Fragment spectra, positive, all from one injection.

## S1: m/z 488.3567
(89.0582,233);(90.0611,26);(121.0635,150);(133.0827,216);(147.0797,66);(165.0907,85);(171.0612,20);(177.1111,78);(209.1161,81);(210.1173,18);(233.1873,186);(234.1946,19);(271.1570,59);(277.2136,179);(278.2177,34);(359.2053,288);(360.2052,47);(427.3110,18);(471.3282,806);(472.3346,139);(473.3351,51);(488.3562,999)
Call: [M+NH4]+ of C26H46O7, probably CC(C)(C)CC(C)(C)c1ccc(OCCOCCOCCOCCOCCOCCO)cc1. Likely class: Benzene and substituted derivatives. RT 761 s.
Peak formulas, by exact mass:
- 121.0635 C8H9O+
- 147.0797 C10H11O+
- 165.0907 C10H13O2+
- 209.1161 C12H17O3+
- 233.1873 C16H25O+ (*CCOc1ccc(C(C)(C)CC(C)(C)C)cc1)
- 359.2053 C18H31O7+ (*c1ccc(OCCOCCOCCOCCOCCOCCO)cc1)
- 471.3282 C26H47O7+ loss of NH3
- 488.3562 C26H50NO7+ precursor
Ranked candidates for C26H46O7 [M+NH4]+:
- 0.76 CC(C)(C)CC(C)(C)c1ccc(OCCOCCOCCOCCOCCOCCO)cc1
- 0.24 not listed

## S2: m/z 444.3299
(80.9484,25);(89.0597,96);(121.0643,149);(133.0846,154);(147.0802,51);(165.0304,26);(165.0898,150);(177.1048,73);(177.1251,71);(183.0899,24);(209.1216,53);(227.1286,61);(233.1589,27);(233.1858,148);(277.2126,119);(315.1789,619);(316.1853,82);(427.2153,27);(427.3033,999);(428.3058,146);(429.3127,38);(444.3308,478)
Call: [M+NH4]+ of C24H42O6; a weak lead is CC(C)(C)CC(C)(C)c1ccc(OCCOCCOCCOCCOCCO)cc1 or something close to it. Likely class: Benzene and substituted derivatives. RT 761 s.
Peak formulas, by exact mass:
- 121.0643 C8H9O+
- 147.0802 C10H11O+
- 165.0898 C10H13O2+
- 315.1789 C16H27O6+
- 427.3033 C24H43O6+ loss of NH3
- 444.3308 C24H46NO6+ precursor
Ranked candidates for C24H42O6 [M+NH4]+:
- 0.42 CC(C)(C)CC(C)(C)c1ccc(OCCOCCOCCOCCOCCO)cc1
- 0.58 not listed

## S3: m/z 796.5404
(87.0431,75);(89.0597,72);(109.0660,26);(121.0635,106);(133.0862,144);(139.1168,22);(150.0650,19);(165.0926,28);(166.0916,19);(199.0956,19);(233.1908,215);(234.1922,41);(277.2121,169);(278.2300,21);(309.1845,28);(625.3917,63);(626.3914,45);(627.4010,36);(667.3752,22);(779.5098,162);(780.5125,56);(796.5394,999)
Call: Ion formula C40H78NO14+; adduct and structure open. This scan alone may not settle the call. RT 762 s.

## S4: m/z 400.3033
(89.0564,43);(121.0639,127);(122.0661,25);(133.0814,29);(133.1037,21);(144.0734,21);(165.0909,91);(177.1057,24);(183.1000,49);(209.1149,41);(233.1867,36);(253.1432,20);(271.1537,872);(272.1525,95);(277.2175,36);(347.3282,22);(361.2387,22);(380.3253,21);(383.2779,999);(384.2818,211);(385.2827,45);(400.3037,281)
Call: Tentatively Triton X-45(n=4), CC(C)(C)CC(C)(C)c1ccc(OCCOCCOCCOCCO)cc1 (C22H38O5, [M+NH4]+). Likely class: Benzene and substituted derivatives. RT 764 s.
Peak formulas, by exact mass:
- 121.0639 C8H9O+
- 165.0909 C10H13O2+
- 183.1000 C10H15O3+
- 209.1149 C12H17O3+
- 271.1537 C14H23O5+
- 383.2779 C22H39O5+ loss of NH3
- 400.3037 C22H42NO5+ precursor
Ranked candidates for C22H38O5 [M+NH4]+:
- 0.67 Triton X-45(n=4), CC(C)(C)CC(C)(C)c1ccc(OCCOCCOCCOCCO)cc1
- 0.03 CCCCCC(C)(C)c1ccc(OCCOCCOCCOCCO)cc1
- 0.30 not listed

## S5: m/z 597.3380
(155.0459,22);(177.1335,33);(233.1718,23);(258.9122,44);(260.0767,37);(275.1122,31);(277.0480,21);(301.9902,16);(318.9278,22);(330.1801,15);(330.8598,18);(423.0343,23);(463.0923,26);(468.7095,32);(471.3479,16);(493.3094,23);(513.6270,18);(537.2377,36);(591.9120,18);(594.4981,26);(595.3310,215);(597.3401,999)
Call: Best ion formula, uncertain: C30H54KO9+. This ion alone may not settle the call. RT 764 s.

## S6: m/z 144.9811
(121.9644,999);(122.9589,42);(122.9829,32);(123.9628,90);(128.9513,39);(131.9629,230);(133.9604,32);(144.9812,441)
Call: Likely inorganic or metal-containing ion. RT 765 s.

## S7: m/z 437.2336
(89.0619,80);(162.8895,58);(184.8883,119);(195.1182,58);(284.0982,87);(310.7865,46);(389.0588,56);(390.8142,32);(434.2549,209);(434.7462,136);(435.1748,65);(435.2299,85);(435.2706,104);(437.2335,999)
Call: Best ion formula, uncertain: C18H38NaO10+. This ion alone may not settle the call. RT 765 s.

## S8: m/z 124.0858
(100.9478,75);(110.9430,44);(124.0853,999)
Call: Best ion formula, uncertain: C6H10N3+. This scan alone may not settle the call. RT 766 s.

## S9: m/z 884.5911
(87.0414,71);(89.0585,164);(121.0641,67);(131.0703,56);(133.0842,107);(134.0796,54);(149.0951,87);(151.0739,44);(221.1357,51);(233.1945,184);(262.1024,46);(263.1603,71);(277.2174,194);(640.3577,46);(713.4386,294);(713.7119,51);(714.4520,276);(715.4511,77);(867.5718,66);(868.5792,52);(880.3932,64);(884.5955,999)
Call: Low-mass fragments fit 134.0796 C5H12NO3+, 131.0703 C6H11O3+, 89.0585 C4H9O2+. No confident formula. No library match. RT 767 s.

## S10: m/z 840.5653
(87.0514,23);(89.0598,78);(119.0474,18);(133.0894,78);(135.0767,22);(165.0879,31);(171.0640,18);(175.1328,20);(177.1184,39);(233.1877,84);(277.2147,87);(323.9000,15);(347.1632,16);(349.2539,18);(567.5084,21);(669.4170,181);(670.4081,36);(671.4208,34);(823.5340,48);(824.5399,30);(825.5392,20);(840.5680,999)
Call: Likely formula C42H78O15 ([M+NH4]+, ion C42H82NO15+). This scan alone may not settle the call. RT 769 s.
Peak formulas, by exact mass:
- 89.0598 C4H9O2+
- 171.0640 C8H11O4+
- 175.1328 C9H19O3+
- 233.1877 C16H25O+
- 277.2147 C18H29O2+
- 347.1632 C23H23O3+
- 567.5084 C39H67O2+
- 823.5340 C42H79O15+ loss of NH3
- 840.5680 C42H82NO15+ precursor
Ranked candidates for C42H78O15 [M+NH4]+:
- 0.25 Triton X-100.14, CC(C)(C)CC(C)(C)c1ccc(OCCOCCOCCOCCOCCOCCOCCOCCOCCOCCOCCOCCOCCOCCO)cc1
- 0.14 CCCCCCCCc1ccc(OCCOCCOCCOCCOCCOCCOCCOCCOCCOCCOCCOCCOCCOCCO)cc1
- 0.61 not listed

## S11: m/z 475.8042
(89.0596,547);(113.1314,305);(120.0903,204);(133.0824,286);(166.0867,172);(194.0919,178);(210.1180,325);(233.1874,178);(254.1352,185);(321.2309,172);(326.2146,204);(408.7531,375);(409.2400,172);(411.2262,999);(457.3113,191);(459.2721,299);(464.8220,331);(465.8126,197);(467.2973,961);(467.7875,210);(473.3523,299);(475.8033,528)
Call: Low-mass fragments fit 113.1314 C8H17+, 89.0596 C4H9O2+. No confident formula. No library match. RT 770 s.

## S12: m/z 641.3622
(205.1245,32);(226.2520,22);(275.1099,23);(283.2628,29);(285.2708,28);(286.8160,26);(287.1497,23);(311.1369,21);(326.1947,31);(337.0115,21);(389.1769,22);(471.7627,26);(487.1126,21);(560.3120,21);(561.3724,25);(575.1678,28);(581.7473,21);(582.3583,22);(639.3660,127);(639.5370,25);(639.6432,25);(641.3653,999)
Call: Ion formula C32H58KO10+; adduct and structure open. This ion alone may not settle the call. RT 774 s.

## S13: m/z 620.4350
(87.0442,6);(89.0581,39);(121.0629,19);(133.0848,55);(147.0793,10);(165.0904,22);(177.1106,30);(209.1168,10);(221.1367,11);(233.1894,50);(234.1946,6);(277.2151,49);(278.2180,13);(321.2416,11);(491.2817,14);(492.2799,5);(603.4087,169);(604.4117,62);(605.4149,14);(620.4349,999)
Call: Tentatively Igepal CA, CC(C)(C)CC(C)(C)c1ccc(OCCOCCOCCOCCOCCOCCOCCOCCOCCO)cc1 (C32H58O10, [M+NH4]+). Likely class: Benzene and substituted derivatives. RT 775 s.
Peak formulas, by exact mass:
- 133.0848 C6H13O3+
- 147.0793 C10H11O+
- 165.0904 C10H13O2+
- 177.1106 C8H17O4+
- 209.1168 C12H17O3+
- 221.1367 C10H21O5+
- 233.1894 C16H25O+
- 277.2151 C18H29O2+
- 321.2416 C20H33O3+
- 491.2817 C24H43O10+
- 603.4087 C32H59O10+ loss of NH3
- 620.4349 C32H62NO10+ precursor
Ranked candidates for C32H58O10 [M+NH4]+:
- 0.60 Igepal CA, CC(C)(C)CC(C)(C)c1ccc(OCCOCCOCCOCCOCCOCCOCCOCCOCCO)cc1
- 0.13 CCCCCCCCc1ccc(OCCOCCOCCOCCOCCOCCOCCOCCOCCO)cc1
- 0.27 not listed

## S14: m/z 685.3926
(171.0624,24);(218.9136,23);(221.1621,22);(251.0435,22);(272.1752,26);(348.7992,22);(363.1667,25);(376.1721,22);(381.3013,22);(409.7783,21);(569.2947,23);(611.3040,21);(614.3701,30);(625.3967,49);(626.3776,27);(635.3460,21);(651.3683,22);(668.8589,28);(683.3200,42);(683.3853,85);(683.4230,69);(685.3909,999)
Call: Likely siloxane background ion. This scan alone may not settle the call. RT 780 s.

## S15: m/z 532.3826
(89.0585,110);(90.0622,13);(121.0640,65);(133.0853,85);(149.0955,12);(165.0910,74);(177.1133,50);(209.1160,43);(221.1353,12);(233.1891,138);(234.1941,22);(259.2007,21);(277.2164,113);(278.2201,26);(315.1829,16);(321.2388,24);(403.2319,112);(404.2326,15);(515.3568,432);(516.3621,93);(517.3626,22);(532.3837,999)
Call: [M+NH4]+ of C28H50O8, probably CC(C)(C)CC(C)(C)c1ccc(OCCOCCOCCOCCOCCOCCOCCO)cc1. Likely class: Benzene and substituted derivatives. RT 784 s.
Peak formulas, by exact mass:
- 121.0640 C8H9O+
- 165.0910 C10H13O2+
- 209.1160 C12H17O3+
- 233.1891 C16H25O+ (*CCOc1ccc(C(C)(C)CC(C)(C)C)cc1)
- 277.2164 C18H29O2+ (*CCOCCOc1ccc(C(C)(C)CC(C)(C)C)cc1)
- 403.2319 C20H35O8+ (*c1ccc(OCCOCCOCCOCCOCCOCCOCCO)cc1)
- 515.3568 C28H51O8+ loss of NH3
- 532.3837 C28H54NO8+ precursor
Ranked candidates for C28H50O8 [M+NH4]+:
- 0.76 CC(C)(C)CC(C)(C)c1ccc(OCCOCCOCCOCCOCCOCCOCCO)cc1
- 0.04 CCCCCC(C)(C)c1ccc(OCCOCCOCCOCCOCCOCCOCCO)cc1
- 0.20 not listed

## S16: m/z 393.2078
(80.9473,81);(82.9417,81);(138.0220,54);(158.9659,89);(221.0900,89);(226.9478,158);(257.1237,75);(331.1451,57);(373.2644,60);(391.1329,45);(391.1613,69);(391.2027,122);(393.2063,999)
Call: Best ion formula, uncertain: C16H34NaO9+. This ion alone may not settle the call. RT 784 s.

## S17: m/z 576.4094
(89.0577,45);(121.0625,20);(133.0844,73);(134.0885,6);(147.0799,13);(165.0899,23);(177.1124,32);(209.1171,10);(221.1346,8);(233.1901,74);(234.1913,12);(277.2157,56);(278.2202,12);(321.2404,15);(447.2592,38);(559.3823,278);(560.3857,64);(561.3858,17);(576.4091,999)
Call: [M+NH4]+ of C30H54O9, probably Anapoe-X-114, CC(C)(C)CC(C)(C)c1ccc(OCCOCCOCCOCCOCCOCCOCCOCCO)cc1. Likely class: Benzene and substituted derivatives. RT 787 s.
Peak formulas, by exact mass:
- 133.0844 C6H13O3+ (*CCOCCOCCO)
- 147.0799 C10H11O+
- 165.0899 C10H13O2+
- 177.1124 C8H17O4+ (*CCOCCOCCOCCO)
- 233.1901 C16H25O+ (*CCOc1ccc(C(C)(C)CC(C)(C)C)cc1)
- 277.2157 C18H29O2+ (*CCOCCOc1ccc(C(C)(C)CC(C)(C)C)cc1)
- 447.2592 C22H39O9+ (*c1ccc(OCCOCCOCCOCCOCCOCCOCCOCCO)cc1)
- 559.3823 C30H55O9+ loss of NH3
- 576.4091 C30H58NO9+ precursor
Ranked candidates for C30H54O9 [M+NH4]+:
- 0.75 Anapoe-X-114, CC(C)(C)CC(C)(C)c1ccc(OCCOCCOCCOCCOCCOCCOCCOCCO)cc1
- 0.04 CCCCCCCCc1ccc(OCCOCCOCCOCCOCCOCCOCCOCCO)cc1
- 0.21 not listed

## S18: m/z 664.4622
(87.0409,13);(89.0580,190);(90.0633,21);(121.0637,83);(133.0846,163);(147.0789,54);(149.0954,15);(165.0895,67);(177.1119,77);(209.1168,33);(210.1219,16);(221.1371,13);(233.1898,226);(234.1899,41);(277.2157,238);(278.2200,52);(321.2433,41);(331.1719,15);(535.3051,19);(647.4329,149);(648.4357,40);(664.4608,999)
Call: [M+NH4]+ of C34H62O11; a weak lead is Oxtoxynol-10, CC(C)(C)CC(C)(C)c1ccc(OCCOCCOCCOCCOCCOCCOCCOCCOCCOCCO)cc1 or something close to it. RT 787 s.
Peak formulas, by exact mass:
- 121.0637 C8H9O+
- 133.0846 C6H13O3+
- 147.0789 C10H11O+
- 149.0954 C10H13O+
- 165.0895 C10H13O2+
- 177.1119 C8H17O4+
- 209.1168 C12H17O3+
- 221.1371 C10H21O5+
- 233.1898 C16H25O+
- 277.2157 C18H29O2+
- 321.2433 C23H31N+•
- 331.1719 C16H27O7+
- 535.3051 C26H47O11+
- 647.4329 C34H63O11+ loss of NH3
- 664.4608 C34H66NO11+ precursor
Ranked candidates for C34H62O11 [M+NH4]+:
- 0.35 Oxtoxynol-10, CC(C)(C)CC(C)(C)c1ccc(OCCOCCOCCOCCOCCOCCOCCOCCOCCOCCO)cc1
- 0.10 CCCCCCCCc1ccc(OCCOCCOCCOCCOCCOCCOCCOCCOCCOCCO)cc1
- 0.55 not listed

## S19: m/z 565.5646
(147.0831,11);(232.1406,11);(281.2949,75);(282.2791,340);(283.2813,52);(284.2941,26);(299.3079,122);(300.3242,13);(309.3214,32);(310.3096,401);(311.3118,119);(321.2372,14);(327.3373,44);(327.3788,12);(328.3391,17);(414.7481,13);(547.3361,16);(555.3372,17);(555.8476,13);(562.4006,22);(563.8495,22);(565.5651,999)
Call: [M+H]+ of C36H72N2O2; probably N-[2-(hexadecanoylamino)ethyl]octadecanamide, CCCCCCCCCCCCCCCCCC(=O)NCCNC(=O)CCCCCCCCCCCCCCC or a near isomer. Likely class: Fatty Acyls. This scan alone may not settle the call. RT 789 s.
Peak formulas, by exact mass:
- 281.2949 C18H37N2+
- 282.2791 C18H36NO+
- 284.2941 C18H38NO+
- 310.3096 C20H40NO+
- 327.3373 C20H43N2O+
- 565.5651 C36H73N2O2+ precursor
Ranked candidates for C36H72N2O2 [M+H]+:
- 0.74 N-[2-(hexadecanoylamino)ethyl]octadecanamide, CCCCCCCCCCCCCCCCCC(=O)NCCNC(=O)CCCCCCCCCCCCCCC
- 0.26 not listed

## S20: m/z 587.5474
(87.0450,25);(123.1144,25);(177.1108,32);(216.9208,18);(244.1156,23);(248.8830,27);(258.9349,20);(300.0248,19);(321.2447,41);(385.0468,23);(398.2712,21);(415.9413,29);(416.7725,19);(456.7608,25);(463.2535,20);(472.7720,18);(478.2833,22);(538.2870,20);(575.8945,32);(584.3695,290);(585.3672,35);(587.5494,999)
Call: Ion formula C36H72N2NaO2+; adduct and structure open. This ion alone may not settle the call. RT 791 s.

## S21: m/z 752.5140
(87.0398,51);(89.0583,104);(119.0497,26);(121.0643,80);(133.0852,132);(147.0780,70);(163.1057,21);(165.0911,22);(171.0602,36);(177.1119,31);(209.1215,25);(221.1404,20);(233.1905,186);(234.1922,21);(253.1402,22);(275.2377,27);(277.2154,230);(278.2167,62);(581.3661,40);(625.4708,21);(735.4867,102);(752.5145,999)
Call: Likely formula C38H70O13 ([M+NH4]+, ion C38H74NO13+). This scan alone may not settle the call. RT 794 s.
Peak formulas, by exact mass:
- 89.0583 C4H9O2+
- 121.0643 C8H9O+
- 133.0852 C6H13O3+
- 165.0911 C10H13O2+
- 177.1119 C8H17O4+
- 277.2154 C18H29O2+
- 735.4867 C38H71O13+ loss of NH3
- 752.5145 C38H74NO13+ precursor
Ranked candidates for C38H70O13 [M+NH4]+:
- 0.42 CC(C)(C)CC(C)(C)c1ccc(OCCOCCOCCOCCOCCOCCOCCOCCOCCOCCOCCOCCO)cc1
- 0.12 CCCCCCCCc1ccc(OCCOCCOCCOCCOCCOCCOCCOCCOCCOCCOCCOCCO)cc1
- 0.46 not listed

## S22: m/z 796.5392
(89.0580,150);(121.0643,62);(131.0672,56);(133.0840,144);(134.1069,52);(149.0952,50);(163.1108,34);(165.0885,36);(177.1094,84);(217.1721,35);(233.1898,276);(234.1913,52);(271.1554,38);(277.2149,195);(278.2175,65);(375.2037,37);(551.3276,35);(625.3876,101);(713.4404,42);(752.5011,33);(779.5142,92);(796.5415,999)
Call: Ion formula C40H78NO14+; adduct and structure open. This scan alone may not settle the call. RT 794 s.

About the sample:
Sample origin: Citrus sinensis
Instrument: maXis 4G
Study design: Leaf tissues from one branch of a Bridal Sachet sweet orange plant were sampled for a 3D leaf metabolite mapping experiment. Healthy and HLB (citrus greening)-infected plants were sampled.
This injection: extract: ethanol (100%); material: leaf
Data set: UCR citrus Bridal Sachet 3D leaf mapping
